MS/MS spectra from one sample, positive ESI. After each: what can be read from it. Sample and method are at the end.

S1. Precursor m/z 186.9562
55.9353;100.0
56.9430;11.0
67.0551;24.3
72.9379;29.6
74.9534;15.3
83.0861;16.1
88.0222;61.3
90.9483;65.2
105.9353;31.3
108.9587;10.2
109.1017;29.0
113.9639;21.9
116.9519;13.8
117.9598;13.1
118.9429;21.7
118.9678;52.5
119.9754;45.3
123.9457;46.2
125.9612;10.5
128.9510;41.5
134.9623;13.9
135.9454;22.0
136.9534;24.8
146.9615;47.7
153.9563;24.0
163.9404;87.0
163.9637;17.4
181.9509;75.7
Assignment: Likely inorganic or metal-containing ion. Confidence 0.80. Retention time: 196 s.

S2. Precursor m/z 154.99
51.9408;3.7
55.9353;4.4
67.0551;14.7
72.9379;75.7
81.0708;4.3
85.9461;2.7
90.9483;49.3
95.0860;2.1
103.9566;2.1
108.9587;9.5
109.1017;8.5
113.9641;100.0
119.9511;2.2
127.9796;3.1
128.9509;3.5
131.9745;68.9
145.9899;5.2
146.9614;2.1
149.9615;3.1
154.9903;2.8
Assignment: Likely inorganic or metal-containing ion. Confidence 0.80. Retention time: 197 s.

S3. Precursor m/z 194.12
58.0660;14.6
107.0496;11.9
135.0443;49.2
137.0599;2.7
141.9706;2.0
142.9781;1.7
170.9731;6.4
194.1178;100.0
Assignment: Fragments with one fitting formula: 107.0496 C7H7O+. Retention time: 198 s.

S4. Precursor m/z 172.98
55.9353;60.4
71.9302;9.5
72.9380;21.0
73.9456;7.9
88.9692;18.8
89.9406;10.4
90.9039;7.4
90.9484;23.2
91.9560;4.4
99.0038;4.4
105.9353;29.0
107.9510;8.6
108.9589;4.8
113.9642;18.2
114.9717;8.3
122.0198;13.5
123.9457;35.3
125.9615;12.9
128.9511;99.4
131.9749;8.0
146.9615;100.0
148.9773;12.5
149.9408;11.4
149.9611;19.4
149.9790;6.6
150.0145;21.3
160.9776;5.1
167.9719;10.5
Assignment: Likely inorganic or metal-containing ion. Confidence 0.80. Retention time: 199 s.

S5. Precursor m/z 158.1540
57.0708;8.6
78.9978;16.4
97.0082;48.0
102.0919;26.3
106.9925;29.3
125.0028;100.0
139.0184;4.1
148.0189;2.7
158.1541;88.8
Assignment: Fragments with one fitting formula: 102.0919 C5H12NO+. Retention time: 199 s.

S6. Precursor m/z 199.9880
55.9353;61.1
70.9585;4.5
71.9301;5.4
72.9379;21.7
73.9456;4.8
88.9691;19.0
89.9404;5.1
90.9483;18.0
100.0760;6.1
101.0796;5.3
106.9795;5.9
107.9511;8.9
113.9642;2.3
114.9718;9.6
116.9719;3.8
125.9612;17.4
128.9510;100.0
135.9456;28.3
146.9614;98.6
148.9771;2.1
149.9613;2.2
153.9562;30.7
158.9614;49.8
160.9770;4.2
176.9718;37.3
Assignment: Likely inorganic or metal-containing ion. Confidence 0.80. Retention time: 200 s.

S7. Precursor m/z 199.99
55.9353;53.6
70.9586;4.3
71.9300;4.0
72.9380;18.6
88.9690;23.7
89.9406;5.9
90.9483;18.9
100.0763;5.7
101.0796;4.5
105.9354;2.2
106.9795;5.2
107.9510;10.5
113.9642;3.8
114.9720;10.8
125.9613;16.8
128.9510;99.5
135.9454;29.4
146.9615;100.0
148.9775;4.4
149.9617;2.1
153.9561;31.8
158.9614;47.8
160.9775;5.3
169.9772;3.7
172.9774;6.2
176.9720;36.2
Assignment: Likely inorganic or metal-containing ion. Confidence 0.80. Retention time: 204 s.

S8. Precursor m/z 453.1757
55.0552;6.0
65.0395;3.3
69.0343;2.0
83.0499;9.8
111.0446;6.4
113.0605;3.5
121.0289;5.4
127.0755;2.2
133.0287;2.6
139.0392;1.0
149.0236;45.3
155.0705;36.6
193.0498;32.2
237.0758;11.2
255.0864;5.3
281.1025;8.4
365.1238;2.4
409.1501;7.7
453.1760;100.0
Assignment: Fragments with one fitting formula: 155.0705 C8H11O3+, 111.0446 C6H7O2+. Retention time: 205 s.

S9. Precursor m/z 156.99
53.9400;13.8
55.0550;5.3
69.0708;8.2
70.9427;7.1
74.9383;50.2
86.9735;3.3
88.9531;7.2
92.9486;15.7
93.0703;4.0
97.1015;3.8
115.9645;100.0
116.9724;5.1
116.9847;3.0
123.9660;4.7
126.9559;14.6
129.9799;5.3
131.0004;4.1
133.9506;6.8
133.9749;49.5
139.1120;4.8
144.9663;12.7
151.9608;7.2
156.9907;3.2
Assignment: Likely inorganic or metal-containing ion. Confidence 0.80. Retention time: 205 s.

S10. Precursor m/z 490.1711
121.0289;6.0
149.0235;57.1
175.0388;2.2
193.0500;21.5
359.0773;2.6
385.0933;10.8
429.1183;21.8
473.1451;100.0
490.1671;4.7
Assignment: Unknown. Retention time: 208 s.

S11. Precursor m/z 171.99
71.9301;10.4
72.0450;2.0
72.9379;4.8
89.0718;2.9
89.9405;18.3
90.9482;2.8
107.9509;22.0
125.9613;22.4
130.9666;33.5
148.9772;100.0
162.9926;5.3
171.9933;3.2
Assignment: Likely inorganic or metal-containing ion. Confidence 0.80. Retention time: 209 s.

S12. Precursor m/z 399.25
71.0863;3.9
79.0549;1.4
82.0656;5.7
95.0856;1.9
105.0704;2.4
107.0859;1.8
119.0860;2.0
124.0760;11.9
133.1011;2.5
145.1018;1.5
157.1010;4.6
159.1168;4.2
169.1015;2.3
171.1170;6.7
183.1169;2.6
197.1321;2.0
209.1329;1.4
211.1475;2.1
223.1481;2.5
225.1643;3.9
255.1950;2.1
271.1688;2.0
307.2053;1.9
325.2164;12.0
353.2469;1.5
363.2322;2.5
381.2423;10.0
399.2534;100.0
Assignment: Fragments with one fitting formula: 171.1170 C13H15+, 169.1015 C13H13+, 159.1168 C12H15+, 157.1010 C12H13+, 145.1018 C11H13+, 133.1011 C10H13+, 124.0760 C7H10NO+, 119.0860 C9H11+, 107.0859 C8H11+, 105.0704 C8H9+, 95.0856 C7H11+, 82.0656 C5H8N+. Retention time: 213 s.

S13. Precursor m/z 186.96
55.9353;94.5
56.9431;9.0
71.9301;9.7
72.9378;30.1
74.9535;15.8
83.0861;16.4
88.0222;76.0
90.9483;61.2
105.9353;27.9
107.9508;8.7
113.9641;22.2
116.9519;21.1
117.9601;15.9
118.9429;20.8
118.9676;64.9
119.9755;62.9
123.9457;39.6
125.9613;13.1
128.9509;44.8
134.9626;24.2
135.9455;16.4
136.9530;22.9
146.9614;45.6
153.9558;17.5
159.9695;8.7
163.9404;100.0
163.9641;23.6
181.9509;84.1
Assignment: Likely inorganic or metal-containing ion. Confidence 0.80. Retention time: 219 s.

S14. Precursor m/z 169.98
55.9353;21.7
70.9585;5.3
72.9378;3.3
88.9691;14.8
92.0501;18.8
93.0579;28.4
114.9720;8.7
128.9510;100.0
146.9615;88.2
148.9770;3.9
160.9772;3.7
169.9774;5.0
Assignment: Likely inorganic or metal-containing ion. Confidence 0.80. Retention time: 221 s.

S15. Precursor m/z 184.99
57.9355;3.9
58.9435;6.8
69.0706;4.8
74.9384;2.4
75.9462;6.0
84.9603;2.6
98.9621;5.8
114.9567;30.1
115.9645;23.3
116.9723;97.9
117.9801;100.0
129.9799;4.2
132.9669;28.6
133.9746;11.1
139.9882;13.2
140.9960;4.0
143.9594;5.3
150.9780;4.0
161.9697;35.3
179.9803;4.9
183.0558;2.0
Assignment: Likely inorganic or metal-containing ion. Confidence 0.80. Retention time: 222 s.

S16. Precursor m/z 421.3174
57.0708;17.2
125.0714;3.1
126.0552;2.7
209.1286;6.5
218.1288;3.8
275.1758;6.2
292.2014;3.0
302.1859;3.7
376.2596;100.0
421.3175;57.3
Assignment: No annotation. Retention time: 225 s.

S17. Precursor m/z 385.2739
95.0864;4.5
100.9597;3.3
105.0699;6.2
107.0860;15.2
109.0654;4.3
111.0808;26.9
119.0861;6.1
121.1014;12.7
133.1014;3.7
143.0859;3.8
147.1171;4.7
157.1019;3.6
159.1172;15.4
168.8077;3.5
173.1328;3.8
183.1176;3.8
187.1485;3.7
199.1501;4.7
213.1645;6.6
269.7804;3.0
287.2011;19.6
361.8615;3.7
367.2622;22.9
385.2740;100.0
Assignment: Fragments with one fitting formula: 173.1328 C13H17+, 159.1172 C12H15+, 147.1171 C11H15+, 143.0859 C11H11+, 133.1014 C10H13+, 121.1014 C9H13+, 119.0861 C9H11+, 111.0808 C7H11O+, 109.0654 C7H9O+, 107.0860 C8H11+, 105.0699 C8H9+. Retention time: 226 s.

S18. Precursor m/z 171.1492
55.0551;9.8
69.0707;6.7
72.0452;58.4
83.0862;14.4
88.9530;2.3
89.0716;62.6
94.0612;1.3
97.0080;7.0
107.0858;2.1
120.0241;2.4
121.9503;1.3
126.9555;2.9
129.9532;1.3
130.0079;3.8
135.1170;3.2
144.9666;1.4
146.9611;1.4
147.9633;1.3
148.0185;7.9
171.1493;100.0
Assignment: Fragments with one fitting formula: 89.0716 C3H9N2O+. Retention time: 230 s.

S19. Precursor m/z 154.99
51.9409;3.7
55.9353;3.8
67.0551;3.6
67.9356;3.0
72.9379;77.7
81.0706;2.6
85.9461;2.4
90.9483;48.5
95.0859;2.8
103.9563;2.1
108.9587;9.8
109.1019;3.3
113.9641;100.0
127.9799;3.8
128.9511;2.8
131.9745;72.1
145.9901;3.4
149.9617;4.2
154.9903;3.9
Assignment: Likely inorganic or metal-containing ion. Confidence 0.80. Retention time: 231 s.

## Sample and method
The study covers: Alternaria alternata, Alternaria chartarum, Alternaria tenuissima, Arthrinium phaeospermum
Instrument: Q Exactive Plus
Preparation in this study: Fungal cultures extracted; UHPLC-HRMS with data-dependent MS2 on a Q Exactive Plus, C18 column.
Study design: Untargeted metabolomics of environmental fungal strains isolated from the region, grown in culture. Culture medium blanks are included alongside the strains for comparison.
Method: UHPLC-HRMS ddMS2 C18 Q Exactive Plus
Dataset: environmental fungi dataset 01
Accession: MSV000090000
